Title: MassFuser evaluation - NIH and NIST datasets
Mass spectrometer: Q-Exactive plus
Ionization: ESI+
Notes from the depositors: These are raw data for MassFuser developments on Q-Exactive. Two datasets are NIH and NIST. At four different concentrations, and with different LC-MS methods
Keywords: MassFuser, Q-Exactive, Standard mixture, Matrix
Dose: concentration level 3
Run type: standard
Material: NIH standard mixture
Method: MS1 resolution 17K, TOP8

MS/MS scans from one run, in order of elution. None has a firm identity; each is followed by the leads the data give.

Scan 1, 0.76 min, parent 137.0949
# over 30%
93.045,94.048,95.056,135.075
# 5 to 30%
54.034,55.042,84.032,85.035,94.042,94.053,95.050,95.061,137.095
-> Unknown.

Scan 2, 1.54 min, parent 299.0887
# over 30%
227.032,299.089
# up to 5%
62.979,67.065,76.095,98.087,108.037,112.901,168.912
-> Best ion formula, uncertain: C15H16NaO5+.
Fragment ions: m/z 227.032 C11H8NaO4+ | m/z 299.089 C15H16NaO5+ precursor

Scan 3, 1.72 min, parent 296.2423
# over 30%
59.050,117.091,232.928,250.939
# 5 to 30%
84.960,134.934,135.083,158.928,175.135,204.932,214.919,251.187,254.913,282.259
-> Likely formula C14H30O5 ([M+NH4]+, ion C14H34NO5+).
